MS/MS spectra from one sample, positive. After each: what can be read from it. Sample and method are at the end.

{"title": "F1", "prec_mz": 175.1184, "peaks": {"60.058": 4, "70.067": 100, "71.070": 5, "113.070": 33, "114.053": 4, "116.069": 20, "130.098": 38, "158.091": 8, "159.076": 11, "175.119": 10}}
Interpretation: The ion is C6H15N4O2+. This scan alone may not settle the call. Retention 0.3 min.

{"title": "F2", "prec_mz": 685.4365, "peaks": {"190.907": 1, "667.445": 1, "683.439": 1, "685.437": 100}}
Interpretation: Tentative composition C42H63NaO4P+. Another ion of the same compound would help confirm this. Retention 11.8 min.

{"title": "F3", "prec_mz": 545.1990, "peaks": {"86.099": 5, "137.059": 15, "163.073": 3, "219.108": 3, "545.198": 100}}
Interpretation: Tentative composition C26H34NaO11+. (p = 0.84). Retention 3.9 min.
Annotated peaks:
545.198 precursor
163.073 C8H12NaO2+
137.059 C8H9O2+

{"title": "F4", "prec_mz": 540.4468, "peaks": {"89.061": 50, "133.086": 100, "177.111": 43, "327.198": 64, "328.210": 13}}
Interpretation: Likely formula C28H58O8 ([M+NH4]+, ion C28H62NO8+). Class: Organooxygen compounds. This scan alone may not settle the call. (p = 0.78). Retention 8.5 min.
Chance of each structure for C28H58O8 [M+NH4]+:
CCCCCCCCCCCCCCOCCOCCOCCOCCOCCOCCOCCO 0.36
other 0.64

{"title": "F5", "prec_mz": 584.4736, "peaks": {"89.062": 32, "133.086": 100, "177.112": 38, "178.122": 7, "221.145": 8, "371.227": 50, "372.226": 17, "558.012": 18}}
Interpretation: [M+NH4]+ of C30H62O9; a weak lead is CCCCCCCCCCCCCCOCCOCCOCCOCCOCCOCCOCCOCCO or something close to it. Class: Organooxygen compounds. (p = 0.58). Retention 8.5 min.
Annotated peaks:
371.227 C16H35O9+
178.122 C11H16NO+
177.112 C8H17O4+
133.086 C6H13O3+
Chance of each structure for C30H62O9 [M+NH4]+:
CCCCCCCCCCCCCCOCCOCCOCCOCCOCCOCCOCCOCCO 0.58
other 0.42

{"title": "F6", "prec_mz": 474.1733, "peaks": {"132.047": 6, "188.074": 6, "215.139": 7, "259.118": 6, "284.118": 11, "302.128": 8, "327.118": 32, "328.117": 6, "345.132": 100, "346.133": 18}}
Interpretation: [M+H]+ of C20H23N7O7, probably Folinic acid, Nc1nc(=O)c2c([nH]1)NCC(CNc1ccc(C(=O)NC(CCC(=O)O)C(=O)O)cc1)N2C=O. Class: Carboxylic acids and derivatives. (p = 0.74). Retention 1.0 min.
Annotated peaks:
215.139 C10H19N2O3+
Chance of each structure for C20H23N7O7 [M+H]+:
Folinic acid, Nc1nc(=O)c2c([nH]1)NCC(CNc1ccc(C(=O)NC(CCC(=O)O)C(=O)O)cc1)N2C=O 0.74
CN1C(=O)c2nc(N)nc(=O)n2CC1CNc1ccc(C(=O)NC(CCC(=O)O)C(=O)O)cc1 0.05
10-Formyltetrahydrofolate, Nc1nc2c(c(=O)[nH]1)NC(CN(C=O)c1ccc(C(=O)NC(CCC(=O)O)C(=O)O)cc1)CN2 0.03
other 0.18

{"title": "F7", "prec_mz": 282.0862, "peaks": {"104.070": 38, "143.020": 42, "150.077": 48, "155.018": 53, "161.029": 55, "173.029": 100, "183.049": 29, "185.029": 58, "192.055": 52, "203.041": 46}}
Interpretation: Small ions: 104.070 C4H10NO2+. Retention 0.3 min.

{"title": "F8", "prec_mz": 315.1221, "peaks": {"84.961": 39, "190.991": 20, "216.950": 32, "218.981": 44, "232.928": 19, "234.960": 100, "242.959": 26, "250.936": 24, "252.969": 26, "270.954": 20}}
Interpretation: Tentative composition C18H19O5+. This scan alone may not settle the call. Some main peaks are unassigned, so the spectrum may be mixed. Retention 0.2 min.

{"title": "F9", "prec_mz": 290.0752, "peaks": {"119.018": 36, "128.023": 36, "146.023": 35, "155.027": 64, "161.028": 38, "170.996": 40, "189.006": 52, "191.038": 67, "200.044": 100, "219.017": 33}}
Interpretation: Reads as calcium adduct ion (CaC6H20NO9+). (p = 0.55). Retention 0.3 min.

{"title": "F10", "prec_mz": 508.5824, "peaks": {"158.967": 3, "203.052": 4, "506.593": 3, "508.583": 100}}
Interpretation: Tentative composition C35H74N+. Retention 11.4 min.

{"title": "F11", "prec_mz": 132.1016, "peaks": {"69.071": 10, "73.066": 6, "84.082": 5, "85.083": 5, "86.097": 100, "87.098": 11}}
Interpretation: [M+H]+ of C6H13NO2; a weak lead is Leucine, CC(C)CC(N)C(=O)O or something close to it. Class: Carboxylic acids and derivatives. (p = 0.61). Retention 0.4 min.
Annotated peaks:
86.097 C5H12N+ loss of CH2O2
84.082 C5H10N+ loss of CH4O2
Chance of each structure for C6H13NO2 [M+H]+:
Leucine, CC(C)CC(N)C(=O)O 0.61
Isoleucine, CCC(C)C(N)C(=O)O 0.05
other 0.34

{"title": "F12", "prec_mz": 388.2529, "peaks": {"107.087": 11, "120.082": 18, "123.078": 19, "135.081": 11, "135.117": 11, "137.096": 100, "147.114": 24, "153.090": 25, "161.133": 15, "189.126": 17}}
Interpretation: Small ions: 161.133 C12H17+, 135.117 C10H15+, 135.081 C9H11O+. Retention 3.3 min.

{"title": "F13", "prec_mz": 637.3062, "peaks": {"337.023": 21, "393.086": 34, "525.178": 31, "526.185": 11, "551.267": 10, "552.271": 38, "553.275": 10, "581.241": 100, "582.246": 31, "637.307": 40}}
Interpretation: Precursor loses C4H8 to 581.241. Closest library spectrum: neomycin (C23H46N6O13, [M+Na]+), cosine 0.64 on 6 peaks; too weak to name it. Retention 8.8 min.

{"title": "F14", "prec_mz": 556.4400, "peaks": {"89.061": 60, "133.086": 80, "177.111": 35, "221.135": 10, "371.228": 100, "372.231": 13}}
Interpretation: Likely Octaethylene glycol monododecyl ether, CCCCCCCCCCCCOCCOCCOCCOCCOCCOCCOCCOCCO or a close isomer (C28H58O9, [M+NH4]+). Class: Organooxygen compounds. (p = 0.75). Retention 7.7 min.
Annotated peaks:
371.228 C16H35O9+
177.111 C8H17O4+
133.086 C6H13O3+
Chance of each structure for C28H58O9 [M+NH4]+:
Octaethylene glycol monododecyl ether, CCCCCCCCCCCCOCCOCCOCCOCCOCCOCCOCCOCCO 0.75
other 0.25

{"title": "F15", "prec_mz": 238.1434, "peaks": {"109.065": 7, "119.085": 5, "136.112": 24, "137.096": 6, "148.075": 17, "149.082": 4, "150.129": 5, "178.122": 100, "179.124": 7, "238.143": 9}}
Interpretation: Likely formula C13H19NO3 ([M+H]+, ion C13H20NO3+). (p = 0.89). Retention 5.4 min.
Annotated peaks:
238.143 precursor
178.122 C11H16NO+ loss of C2H4O2
148.075 C9H10NO+ loss of C4H10O2
137.096 C9H13O+
136.112 C9H14N+
119.085 C9H11+
109.065 C7H9O+

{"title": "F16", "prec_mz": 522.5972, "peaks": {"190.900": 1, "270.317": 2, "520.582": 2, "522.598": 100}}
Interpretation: The ion is C36H76N+. This scan alone may not settle the call. Retention 11.6 min.

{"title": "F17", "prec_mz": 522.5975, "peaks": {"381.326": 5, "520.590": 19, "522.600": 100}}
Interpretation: Tentative composition C36H76N+. This scan alone may not settle the call. Retention 9.4 min.

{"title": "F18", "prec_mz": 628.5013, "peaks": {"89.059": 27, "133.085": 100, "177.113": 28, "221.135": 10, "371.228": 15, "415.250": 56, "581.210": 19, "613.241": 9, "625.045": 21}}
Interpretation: Likely formula C32H66O10 ([M+NH4]+, ion C32H70NO10+). (p = 0.75). Retention 8.5 min.
Annotated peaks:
371.228 C16H35O9+
177.113 C8H17O4+
133.085 C6H13O3+
89.059 C4H9O2+
Chance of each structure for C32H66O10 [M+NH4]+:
CCCCCCCCCCCCCCOCCOCCOCCOCCOCCOCCOCCOCCOCCO 0.28
CCCCCCCCCCCCC(C)OCCOCCOCCOCCOCCOCCOCCOCCOCCO (in silico) 0.07
other 0.65

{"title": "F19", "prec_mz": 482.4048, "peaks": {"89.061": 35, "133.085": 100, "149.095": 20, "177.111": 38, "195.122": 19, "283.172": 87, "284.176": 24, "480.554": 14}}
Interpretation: Likely formula C25H52O7 ([M+NH4]+, ion C25H56NO7+). (p = 0.87). Retention 8.2 min.
Annotated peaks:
195.122 C8H19O5+
149.095 C10H13O+
Chance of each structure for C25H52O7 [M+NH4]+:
CCCCCCCCCCCCCOCCOCCOCCOCCOCCOCCO 0.24
CCCCCCCCCCCC(C)OCCOCCOCCOCCOCCOCCO (in silico) 0.08
other 0.68

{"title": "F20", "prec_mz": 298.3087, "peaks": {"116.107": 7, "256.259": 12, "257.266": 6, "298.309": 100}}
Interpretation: Tentative composition C19H40NO+. Retention 9.3 min.

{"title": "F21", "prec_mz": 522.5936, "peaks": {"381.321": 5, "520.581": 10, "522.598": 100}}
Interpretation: Tentative composition C36H76N+. Retention 9.2 min.

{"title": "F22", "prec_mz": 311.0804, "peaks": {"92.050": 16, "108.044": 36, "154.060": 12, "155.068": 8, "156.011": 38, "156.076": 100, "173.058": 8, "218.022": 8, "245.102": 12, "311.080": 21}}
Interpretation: [M+H]+ of C12H14N4O4S, probably Sulfadimethoxine, COc1cc(NS(=O)(=O)c2ccc(N)cc2)nc(OC)n1. Class: Benzene and substituted derivatives. (p = 0.79). Retention 4.4 min.
Annotated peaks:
311.080 precursor
245.102 C12H13N4O2+ loss of H2O2S
218.022 C6H8N3O4S+ (piece *S(=O)(=O)Nc1cc(OC)nc(OC)n1)
156.076 C6H10N3O2+ (piece *Nc1cc(OC)nc(OC)n1)
156.011 C6H6NO2S+ (piece *S(=O)(=O)c1ccc(N)cc1)
154.060 C6H8N3O2+ (piece *Nc1cc(OC)nc(OC)n1)
108.044 C6H6NO+
92.050 C6H6N+ (piece *c1ccc(N)cc1)
Chance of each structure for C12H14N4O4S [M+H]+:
Sulfadimethoxine, COc1cc(NS(=O)(=O)c2ccc(N)cc2)nc(OC)n1 0.79
sulphamoprine, COc1cc(OC)nc(NS(=O)(=O)c2ccc(N)cc2)n1 0.09
Sulfadoxine, COc1ncnc(NS(=O)(=O)c2ccc(N)cc2)c1OC 0.05
other 0.07

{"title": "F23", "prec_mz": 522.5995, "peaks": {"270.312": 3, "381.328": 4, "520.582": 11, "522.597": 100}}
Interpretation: The ion is C36H76N+. Retention 9.9 min.

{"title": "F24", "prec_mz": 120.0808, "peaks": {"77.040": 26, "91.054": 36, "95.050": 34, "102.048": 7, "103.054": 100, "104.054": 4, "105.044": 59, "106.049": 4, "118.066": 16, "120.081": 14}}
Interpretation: The ion is C8H10N+. This scan alone may not settle the call. (p = 0.98). Retention 0.5 min.
Annotated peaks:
120.081 precursor
103.054 C8H7+ loss of NH3
91.054 C7H7+ loss of CH3N

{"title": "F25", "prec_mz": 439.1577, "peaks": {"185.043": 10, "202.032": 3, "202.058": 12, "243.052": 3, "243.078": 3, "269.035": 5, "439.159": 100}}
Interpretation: The ion is C19H28NaO10+. This scan alone may not settle the call. Retention 3.0 min.

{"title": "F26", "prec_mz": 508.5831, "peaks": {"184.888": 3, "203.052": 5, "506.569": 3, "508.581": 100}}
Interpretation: Tentative composition C35H74N+. This scan alone may not settle the call. Retention 10.3 min.

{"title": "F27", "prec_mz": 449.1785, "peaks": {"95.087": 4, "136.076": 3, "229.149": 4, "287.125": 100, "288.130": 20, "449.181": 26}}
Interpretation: Likely formula C21H30O9 ([M+Na]+, ion C21H30NaO9+). This scan alone may not settle the call. (p = 0.91). Retention 3.8 min.
Annotated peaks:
449.181 precursor
287.125 C15H20NaO4+

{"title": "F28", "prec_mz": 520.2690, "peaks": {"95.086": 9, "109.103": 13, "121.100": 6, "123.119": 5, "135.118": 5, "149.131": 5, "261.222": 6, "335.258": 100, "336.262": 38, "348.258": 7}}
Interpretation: Tentative composition C24H43NO9P+. Class: Glycerophospholipids. (p = 0.88). Retention 6.3 min.
Annotated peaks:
335.258 C21H35O3+
261.222 C18H29O+
149.131 C11H17+
121.100 C9H13+
95.086 C7H11+

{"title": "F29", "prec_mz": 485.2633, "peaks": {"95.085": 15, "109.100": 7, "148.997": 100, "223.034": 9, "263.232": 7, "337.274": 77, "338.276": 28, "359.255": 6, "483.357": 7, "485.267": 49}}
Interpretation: [M+Na]+ of C23H43O7P; a weak lead is CCCCCC=CCC=CCCCCCCCC(=O)OCC(O)COP(=O)(O)OCC or something close to it. Class: Glycerophospholipids. (p = 0.52). Retention 7.5 min.
Annotated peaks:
485.267 precursor
359.255 C21H36NaO3+
337.274 C21H37O3+
223.034 C5H13NaO6P+
148.997 C2H7NaO4P+
109.100 C8H13+
95.085 C7H11+
Chance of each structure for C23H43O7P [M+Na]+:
CCCCCC=CCC=CCCCCCCCC(=O)OCC(O)COP(=O)(O)OCC 0.35
CCCCCC=CCC=CCCCCCCCC(=O)OCC(O)COP(=O)(OC)OC (in silico) 0.07
other 0.58

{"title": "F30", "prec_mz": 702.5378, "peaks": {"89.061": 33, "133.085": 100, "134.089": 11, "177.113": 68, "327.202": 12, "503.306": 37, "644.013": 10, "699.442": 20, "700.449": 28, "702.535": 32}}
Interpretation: Tentative composition C35H76NO12+. (p = 0.63). Retention 8.1 min.
Annotated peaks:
702.535 precursor
503.306 C22H47O12+
327.202 C14H31O8+
177.113 C8H17O4+
133.085 C6H13O3+
Chance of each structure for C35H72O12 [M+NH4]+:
CCCCCCCCCCCCCOCCOCCOCCOCCOCCOCCOCCOCCOCCOCCOCCO 0.26
CCCCCCCCCCCC(C)OCCOCCOCCOCCOCCOCCOCCOCCOCCOCCOCCO (in silico) 0.04
other 0.70

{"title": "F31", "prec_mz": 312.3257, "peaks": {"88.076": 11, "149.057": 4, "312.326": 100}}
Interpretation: Likely formula C20H41NO ([M+H]+, ion C20H42NO+). This scan alone may not settle the call. (p = 0.92). Retention 9.4 min.
Annotated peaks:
312.326 precursor
88.076 C4H10NO+

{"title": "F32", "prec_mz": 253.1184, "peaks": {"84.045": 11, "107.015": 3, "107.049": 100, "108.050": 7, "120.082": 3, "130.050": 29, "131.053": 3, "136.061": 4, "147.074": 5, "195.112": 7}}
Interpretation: [M+H]+ of C12H16N2O4; a weak lead is NC(CCC(=O)NCc1ccccc1O)C(=O)O or something close to it. Class: Carboxylic acids and derivatives. (p = 0.51). Retention 0.4 min.
Annotated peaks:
195.112 C10H15N2O2+ loss of C2H2O2
130.050 C5H8NO3+
107.049 C7H7O+
84.045 C4H6NO+
Chance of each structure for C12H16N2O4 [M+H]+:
NC(CCC(=O)NCc1ccc(O)cc1)C(=O)O 0.30
NC(CCC(=O)NCc1ccccc1O)C(=O)O 0.07
other 0.63

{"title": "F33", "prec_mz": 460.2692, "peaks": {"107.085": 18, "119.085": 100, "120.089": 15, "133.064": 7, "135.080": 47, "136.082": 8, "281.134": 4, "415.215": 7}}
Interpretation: Small ions: 119.085 C9H11+, 107.085 C8H11+. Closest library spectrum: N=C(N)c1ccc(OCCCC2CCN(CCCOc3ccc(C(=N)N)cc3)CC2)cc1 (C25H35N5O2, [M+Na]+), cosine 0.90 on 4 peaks; too weak to name it. Retention 6.3 min.

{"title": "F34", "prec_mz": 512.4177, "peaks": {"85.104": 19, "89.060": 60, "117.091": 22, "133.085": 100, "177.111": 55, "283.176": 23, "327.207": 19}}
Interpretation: [M+NH4]+ of C26H54O8; a weak lead is Dodecylheptaglycol, CCCCCCCCCCCCOCCOCCOCCOCCOCCOCCOCCO or something close to it. Class: Organooxygen compounds. (p = 0.68). Retention 7.9 min.
Annotated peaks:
283.176 C12H27O7+
177.111 C8H17O4+
133.085 C6H13O3+
117.091 C6H13O2+
89.060 C4H9O2+
Chance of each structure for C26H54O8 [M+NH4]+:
Dodecylheptaglycol, CCCCCCCCCCCCOCCOCCOCCOCCOCCOCCOCCO 0.68
other 0.32

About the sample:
Source given for the study: food metagenome
Acquired on: maXis
Study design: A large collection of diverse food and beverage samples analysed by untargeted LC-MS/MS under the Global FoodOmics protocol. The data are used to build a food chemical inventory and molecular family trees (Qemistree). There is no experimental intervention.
Method: dilution 1x
Material: persian cucumber
Study: GFOP - subsets - Qemistree
